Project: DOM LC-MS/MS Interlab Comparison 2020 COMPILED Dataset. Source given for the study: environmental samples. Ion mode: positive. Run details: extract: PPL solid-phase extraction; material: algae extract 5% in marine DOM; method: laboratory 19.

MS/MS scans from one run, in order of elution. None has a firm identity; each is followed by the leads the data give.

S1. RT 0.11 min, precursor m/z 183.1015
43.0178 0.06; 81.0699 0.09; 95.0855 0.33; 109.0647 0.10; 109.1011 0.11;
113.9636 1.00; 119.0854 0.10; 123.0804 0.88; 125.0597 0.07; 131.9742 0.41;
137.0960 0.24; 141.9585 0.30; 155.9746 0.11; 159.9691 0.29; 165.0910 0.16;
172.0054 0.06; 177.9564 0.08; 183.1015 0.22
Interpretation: Ion formula probably C10H15O3+. A better scan would help confirm this. Some main peaks are unassigned, so the spectrum may be mixed.

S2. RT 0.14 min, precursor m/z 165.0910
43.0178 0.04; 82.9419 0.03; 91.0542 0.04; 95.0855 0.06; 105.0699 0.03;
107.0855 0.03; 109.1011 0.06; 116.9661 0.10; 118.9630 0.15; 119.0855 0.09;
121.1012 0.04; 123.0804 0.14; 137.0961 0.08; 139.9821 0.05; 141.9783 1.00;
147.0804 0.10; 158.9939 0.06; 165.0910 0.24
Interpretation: Ion formula C10H13O2+; adduct and structure open. Some main peaks are unassigned, so the spectrum may be mixed.

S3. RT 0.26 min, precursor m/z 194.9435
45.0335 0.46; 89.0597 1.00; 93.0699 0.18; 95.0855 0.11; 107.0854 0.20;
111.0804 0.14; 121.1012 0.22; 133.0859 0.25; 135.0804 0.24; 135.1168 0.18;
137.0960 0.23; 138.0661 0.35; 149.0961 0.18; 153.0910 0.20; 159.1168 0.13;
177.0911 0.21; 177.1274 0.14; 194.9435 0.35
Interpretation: No formula scored well. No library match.

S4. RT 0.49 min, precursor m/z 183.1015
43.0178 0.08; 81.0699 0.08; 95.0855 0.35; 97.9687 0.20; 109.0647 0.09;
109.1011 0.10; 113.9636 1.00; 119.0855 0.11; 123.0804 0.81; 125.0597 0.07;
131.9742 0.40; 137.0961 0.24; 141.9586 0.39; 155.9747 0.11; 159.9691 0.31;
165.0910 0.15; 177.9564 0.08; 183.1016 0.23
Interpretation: Ion formula C10H15O3+; adduct and structure open. A better scan would help confirm this. Some main peaks are unassigned, so the spectrum may be mixed.

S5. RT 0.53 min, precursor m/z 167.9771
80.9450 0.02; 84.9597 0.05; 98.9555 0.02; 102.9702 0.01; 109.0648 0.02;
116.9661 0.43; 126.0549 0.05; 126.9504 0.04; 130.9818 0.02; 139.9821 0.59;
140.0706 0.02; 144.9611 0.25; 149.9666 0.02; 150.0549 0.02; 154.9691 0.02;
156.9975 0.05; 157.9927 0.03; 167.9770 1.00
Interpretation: Precursor loses CO to 139.9821. No formula scored well. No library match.

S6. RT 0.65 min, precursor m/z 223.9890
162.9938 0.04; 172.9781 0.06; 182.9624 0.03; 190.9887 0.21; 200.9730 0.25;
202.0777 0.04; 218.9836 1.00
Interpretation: Likely metal adduct ion.

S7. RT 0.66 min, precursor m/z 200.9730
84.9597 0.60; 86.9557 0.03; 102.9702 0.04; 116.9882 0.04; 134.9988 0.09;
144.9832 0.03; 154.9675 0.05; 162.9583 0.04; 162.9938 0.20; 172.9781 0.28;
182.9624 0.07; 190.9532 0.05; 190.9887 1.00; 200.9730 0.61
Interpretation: Reads as calcium adduct ion (CaC8H3NO3+).

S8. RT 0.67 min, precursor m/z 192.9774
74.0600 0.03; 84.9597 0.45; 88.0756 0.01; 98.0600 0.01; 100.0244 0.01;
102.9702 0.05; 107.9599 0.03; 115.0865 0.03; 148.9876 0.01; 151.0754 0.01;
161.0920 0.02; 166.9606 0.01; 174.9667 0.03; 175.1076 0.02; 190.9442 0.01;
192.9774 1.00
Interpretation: Reads as calcium adduct ion (CaC3H4N3O3Na+).

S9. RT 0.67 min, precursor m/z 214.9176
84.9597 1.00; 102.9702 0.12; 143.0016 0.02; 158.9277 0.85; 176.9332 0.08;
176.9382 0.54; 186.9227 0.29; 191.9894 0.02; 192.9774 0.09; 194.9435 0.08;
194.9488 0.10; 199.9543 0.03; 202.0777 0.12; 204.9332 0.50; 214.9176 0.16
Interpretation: Likely inorganic or metal-containing ion.

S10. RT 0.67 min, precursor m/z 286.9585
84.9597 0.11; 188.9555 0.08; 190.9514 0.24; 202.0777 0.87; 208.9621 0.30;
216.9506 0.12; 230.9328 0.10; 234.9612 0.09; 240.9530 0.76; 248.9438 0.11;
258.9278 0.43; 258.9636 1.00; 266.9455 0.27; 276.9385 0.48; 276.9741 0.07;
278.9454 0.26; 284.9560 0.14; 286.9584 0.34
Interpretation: Likely inorganic or metal-containing ion.

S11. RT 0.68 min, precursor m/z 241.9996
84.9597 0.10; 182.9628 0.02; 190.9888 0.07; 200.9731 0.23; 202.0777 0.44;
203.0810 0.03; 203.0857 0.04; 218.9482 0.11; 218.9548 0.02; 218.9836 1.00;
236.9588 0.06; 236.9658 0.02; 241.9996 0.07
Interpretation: Likely inorganic or metal-containing ion.

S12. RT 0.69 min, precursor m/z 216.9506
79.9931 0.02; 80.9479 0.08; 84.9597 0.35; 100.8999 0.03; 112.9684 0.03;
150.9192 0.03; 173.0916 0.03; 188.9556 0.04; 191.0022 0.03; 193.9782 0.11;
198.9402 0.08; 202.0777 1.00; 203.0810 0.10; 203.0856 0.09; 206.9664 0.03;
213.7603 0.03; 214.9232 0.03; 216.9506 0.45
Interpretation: Likely inorganic or metal-containing ion.

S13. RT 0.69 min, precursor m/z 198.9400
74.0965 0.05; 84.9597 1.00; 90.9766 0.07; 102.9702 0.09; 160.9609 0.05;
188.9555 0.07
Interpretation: Likely inorganic or metal-containing ion.

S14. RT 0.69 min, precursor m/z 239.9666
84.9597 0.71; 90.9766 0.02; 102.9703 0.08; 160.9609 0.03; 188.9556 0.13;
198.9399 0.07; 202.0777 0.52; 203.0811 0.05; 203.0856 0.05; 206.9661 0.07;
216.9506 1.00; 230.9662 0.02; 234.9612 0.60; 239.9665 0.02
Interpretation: Likely inorganic or metal-containing ion.

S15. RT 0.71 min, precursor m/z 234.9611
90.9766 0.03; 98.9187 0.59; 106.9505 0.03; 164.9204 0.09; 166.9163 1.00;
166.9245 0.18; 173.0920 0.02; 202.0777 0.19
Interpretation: Likely inorganic or metal-containing ion.

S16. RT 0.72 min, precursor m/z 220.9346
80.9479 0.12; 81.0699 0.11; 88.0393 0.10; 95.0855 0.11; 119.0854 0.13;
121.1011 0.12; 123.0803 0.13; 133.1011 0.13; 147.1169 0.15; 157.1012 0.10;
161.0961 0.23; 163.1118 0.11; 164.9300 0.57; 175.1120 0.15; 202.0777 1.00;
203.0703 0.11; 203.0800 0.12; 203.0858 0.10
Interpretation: No formula scored well. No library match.

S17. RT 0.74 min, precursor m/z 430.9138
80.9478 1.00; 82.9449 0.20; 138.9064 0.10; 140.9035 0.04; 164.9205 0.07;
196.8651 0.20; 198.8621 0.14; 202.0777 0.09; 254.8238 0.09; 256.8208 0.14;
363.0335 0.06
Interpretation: Likely inorganic or metal-containing ion.

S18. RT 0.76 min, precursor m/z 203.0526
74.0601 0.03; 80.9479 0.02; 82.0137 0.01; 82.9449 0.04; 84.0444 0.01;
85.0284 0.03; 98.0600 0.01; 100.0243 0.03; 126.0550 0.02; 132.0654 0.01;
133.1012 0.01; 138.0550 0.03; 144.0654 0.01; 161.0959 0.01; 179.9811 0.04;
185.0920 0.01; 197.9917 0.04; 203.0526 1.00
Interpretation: Ion formula probably C6H12NaO6+. A better scan would help confirm this.

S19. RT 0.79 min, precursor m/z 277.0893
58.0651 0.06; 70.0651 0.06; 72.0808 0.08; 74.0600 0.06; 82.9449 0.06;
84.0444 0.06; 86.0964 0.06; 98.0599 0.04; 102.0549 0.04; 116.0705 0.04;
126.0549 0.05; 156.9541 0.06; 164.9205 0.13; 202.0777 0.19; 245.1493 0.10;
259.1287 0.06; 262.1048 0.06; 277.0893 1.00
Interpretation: Small ions: 126.0549 C6H8NO2+, 116.0705 C5H10NO2+, 102.0549 C4H8NO2+, 98.0599 C5H8NO+, 86.0964 C5H12N+, 84.0444 C4H6NO+, 74.0600 C3H8NO+, 72.0808 C4H10N+, 70.0651 C4H8N+, 58.0651 C3H8N+. No formula scored well. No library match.

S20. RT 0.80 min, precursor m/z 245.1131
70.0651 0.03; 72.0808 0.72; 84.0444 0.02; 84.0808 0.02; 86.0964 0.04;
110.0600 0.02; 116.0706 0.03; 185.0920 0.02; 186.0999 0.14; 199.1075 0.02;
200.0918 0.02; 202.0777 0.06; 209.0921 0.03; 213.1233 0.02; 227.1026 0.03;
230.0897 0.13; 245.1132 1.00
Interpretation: [M+H]+ of C10H16N2O5, probably palythine, COC1C(=N)CC(O)(CO)CC1=NCC(=O)O.
Peak formulas, by exact mass: 70.0651 C4H8N+; 72.0808 C4H10N+; 86.0964 C5H12N+; 227.1026 C10H15N2O4+; 230.0897 C9H14N2O5+•; 245.1132 C10H17N2O5+ precursor
Possible structures for C10H16N2O5 [M+H]+ (probability): palythine, COC1C(=N)CC(O)(CO)CC1=NCC(=O)O, p=0.82; something else, p=0.18

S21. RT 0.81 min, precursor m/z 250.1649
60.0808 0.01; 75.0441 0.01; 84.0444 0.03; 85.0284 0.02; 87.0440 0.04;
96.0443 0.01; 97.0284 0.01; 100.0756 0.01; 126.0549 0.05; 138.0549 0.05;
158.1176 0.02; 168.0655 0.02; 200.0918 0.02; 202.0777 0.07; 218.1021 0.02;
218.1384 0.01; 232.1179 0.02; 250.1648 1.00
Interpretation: Precursor loses CH4O to 218.1384. Small ions: 158.1176 C8H16NO2+, 100.0756 C5H10NO+, 87.0440 C4H7O2+, 75.0441 C3H7O2+, 60.0808 C3H10N+. No formula scored well. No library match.

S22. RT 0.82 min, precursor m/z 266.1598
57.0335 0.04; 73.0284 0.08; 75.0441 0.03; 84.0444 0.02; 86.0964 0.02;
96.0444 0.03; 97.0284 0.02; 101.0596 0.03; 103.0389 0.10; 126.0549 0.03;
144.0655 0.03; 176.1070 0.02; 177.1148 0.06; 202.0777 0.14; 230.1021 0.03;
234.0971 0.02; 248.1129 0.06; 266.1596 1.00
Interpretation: Ion C11H24NO6+, likely [M]+ of C11H24NO6; structure open. A better scan would help confirm this.
Peak formulas, by exact mass: 57.0335 C3H5O+; 73.0284 C3H5O2+; 75.0441 C3H7O2+; 84.0444 C4H6NO+; 86.0964 C5H12N+; 96.0444 C5H6NO+; 97.0284 C5H5O2+; 101.0596 C5H9O2+; 103.0389 C4H7O3+; 126.0549 C6H8NO2+; 144.0655 C6H10NO3+; 176.1070 C11H14NO+; 177.1148 C11H15NO+•; 266.1596 C11H24NO6+ precursor

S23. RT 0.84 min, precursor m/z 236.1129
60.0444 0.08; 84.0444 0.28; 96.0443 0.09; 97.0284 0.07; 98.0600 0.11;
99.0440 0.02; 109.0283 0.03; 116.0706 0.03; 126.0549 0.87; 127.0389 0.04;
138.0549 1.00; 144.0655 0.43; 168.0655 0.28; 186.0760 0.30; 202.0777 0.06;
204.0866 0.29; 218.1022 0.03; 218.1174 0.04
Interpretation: Likely Methyl 2-acetamido-2-deoxy-glucopyranoside, COC1OC(CO)C(O)C(O)C1NC(C)=O or a close isomer (C9H17NO6, [M+H]+). Likely class: Organooxygen compounds.
Peak formulas, by exact mass: 60.0444 C2H6NO+; 84.0444 C4H6NO+; 96.0443 C5H6NO+; 97.0284 C5H5O2+; 98.0600 C5H8NO+; 126.0549 C6H8NO2+; 127.0389 C6H7O3+; 138.0549 C7H8NO2+; 144.0655 C6H10NO3+; 168.0655 C8H10NO3+; 186.0760 C8H12NO4+; 204.0866 C8H14NO5+

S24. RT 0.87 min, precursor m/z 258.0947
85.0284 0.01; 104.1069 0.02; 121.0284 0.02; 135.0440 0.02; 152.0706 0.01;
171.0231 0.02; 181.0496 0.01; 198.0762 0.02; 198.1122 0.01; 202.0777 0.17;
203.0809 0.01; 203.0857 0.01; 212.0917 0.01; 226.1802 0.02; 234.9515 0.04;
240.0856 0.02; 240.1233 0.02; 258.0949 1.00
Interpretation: Ion formula C9H17NNaO6+; adduct and structure open. Another ion of the same compound would help confirm this.

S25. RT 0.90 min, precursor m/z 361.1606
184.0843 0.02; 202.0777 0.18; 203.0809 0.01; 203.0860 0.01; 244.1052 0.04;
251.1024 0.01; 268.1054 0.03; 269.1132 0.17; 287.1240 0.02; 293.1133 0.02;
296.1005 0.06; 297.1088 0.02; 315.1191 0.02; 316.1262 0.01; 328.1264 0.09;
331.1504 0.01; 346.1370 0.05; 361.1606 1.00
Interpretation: Ion formula probably C15H25N2O8+.
Peak formulas, by exact mass: 184.0843 C8H12N2O3+•; 244.1052 C10H16N2O5+•; 251.1024 C12H15N2O4+; 268.1054 C12H16N2O5+•; 269.1132 C12H17N2O5+; 287.1240 C12H19N2O6+; 293.1133 C14H17N2O5+; 296.1005 C13H16N2O6+•; 297.1088 C13H17N2O6+; 315.1191 C13H19N2O7+; 328.1264 C14H20N2O7+•; 331.1504 C14H23N2O7+; 346.1370 C14H22N2O8+•; 361.1606 C15H25N2O8+ precursor
